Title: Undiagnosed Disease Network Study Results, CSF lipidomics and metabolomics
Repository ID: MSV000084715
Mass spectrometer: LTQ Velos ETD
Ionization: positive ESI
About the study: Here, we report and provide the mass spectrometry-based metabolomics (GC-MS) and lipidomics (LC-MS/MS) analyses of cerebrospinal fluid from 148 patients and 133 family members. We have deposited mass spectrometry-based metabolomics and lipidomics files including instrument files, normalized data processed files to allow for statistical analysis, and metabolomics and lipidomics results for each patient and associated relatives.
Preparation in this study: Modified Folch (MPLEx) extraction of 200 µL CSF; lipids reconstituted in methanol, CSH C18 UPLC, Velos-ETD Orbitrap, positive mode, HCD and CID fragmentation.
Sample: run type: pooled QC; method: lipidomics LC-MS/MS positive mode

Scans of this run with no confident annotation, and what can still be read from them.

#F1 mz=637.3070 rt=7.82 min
[337.025] 7 C11H15O8P2+
[393.088] 15 C15H23O8P2+
[469.119] 4 C21H27O8P2+
[525.182] 37 C25H35O8P2+
[581.245] 100 C29H43O8P2+ (C4H8 lost)
[637.308] 13 precursor
-> Tentative composition C33H51O8P2+. Another ion of the same compound would help confirm this.

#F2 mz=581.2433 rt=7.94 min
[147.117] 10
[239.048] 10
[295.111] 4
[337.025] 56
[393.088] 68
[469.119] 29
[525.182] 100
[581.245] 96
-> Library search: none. No formula scored well. Precursor loses C4H8 to 525.182. Low-mass fragments fit 147.117 C11H15+.

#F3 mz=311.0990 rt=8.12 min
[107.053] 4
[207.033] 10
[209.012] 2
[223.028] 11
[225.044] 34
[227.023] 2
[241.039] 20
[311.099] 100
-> Likely siloxane background ion.

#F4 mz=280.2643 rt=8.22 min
[95.086] 14 C7H11+
[97.101] 6 C7H13+
[109.102] 13 C8H13+
[114.092] 8 C6H12NO+
[121.102] 6 C9H13+
[123.117] 10 C9H15+
[128.107] 9 C7H14NO+
[133.102] 7 C10H13+
[135.117] 8 C10H15+
[137.133] 7 C10H17+
[142.123] 7 C8H16NO+
[147.118] 7 C11H15+
[149.133] 9 C11H17+
[151.149] 7 C11H19+
[156.139] 5 C9H18NO+
[161.133] 8
[163.149] 8 C12H19+
[165.164] 11 C12H21+
[170.155] 5 C10H20NO+
[175.149] 7
[179.180] 7 C13H23+
[184.170] 6 C11H22NO+ (C7H12 lost)
[189.165] 5
[198.186] 4 C12H24NO+ (C6H10 lost)
[221.227] 5 C16H29+ (C2H5NO lost)
[245.227] 64 C18H29+ (H2O + NH3 lost)
[263.238] 87 C18H31O+ (NH3 lost)
[280.265] 100 precursor
-> Tentatively the lipid FA 18:2 amide (C18H33NO, [M+H]+).

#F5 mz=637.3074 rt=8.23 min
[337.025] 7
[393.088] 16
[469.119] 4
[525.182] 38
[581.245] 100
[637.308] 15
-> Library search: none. Formula candidates: C29H49O15+ (92% of fragment height). If right, neutral C29H48O15, [M+H]+. Assuming C29H49O15+: assigned ions: 581.245 C25H41O15+, 525.182 C21H33O15+, 469.119 C17H25O15+, 393.088 C11H21O15+, 337.025 C7H13O15+. Precursor loses C4H8 to 581.245.

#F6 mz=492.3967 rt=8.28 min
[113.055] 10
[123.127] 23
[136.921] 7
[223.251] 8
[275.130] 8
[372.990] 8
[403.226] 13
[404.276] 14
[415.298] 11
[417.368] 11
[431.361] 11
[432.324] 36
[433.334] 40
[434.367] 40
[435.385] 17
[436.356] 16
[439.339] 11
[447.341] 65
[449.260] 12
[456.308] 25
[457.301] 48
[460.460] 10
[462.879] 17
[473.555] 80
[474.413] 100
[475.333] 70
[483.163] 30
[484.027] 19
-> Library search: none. No formula scored well. Precursor loses C2H7N to 447.341.

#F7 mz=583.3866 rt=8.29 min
[219.171] 100 C10H23N2O3+
[523.258] 4
[527.174] 11
[565.239] 4
[566.339] 5
-> Tentative composition C33H51N4O5+. Another ion of the same compound would help confirm this.

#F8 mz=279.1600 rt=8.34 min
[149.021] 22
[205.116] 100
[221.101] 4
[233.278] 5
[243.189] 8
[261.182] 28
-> Tentative composition C16H23O4+. A better scan would help confirm this. Much of the strong signal is not assigned to this ion.

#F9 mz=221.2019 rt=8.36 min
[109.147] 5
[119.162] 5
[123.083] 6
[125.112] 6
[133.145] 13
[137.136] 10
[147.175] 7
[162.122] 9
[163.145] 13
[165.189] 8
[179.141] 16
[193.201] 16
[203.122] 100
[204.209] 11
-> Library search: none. No formula scored well.

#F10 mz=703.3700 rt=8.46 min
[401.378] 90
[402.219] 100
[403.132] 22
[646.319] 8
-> Tentative composition C35H59O10P2+. What was isolated is the M+2 isotope of that ion.

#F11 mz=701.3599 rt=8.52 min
[189.032] 14 C7H10O4P+
[241.064] 22 C11H14O4P+
[245.095] 37 C11H18O4P+
[401.211] 100 C20H34O6P+
-> Tentative composition C35H59O10P2+.

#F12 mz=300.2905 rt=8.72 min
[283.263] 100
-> The ion is C18H38NO2+. A better scan would help confirm this.

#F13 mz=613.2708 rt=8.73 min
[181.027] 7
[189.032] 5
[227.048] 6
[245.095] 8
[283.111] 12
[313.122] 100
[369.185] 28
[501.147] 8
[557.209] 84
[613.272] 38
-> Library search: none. Formula candidates: C30H47O9P2+ (100% of fragment height). Precursor loses C4H8 to 557.209.

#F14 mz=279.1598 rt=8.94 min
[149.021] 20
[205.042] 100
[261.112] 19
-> The ion is C16H23O4+. A better scan would help confirm this. Much of the strong signal is not assigned to this ion.

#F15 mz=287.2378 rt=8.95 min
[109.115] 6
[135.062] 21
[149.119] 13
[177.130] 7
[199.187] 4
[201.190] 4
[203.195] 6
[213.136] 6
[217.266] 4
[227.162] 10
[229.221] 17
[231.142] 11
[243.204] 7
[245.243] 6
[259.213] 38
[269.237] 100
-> The ion is C20H31O+. A better scan would help confirm this.
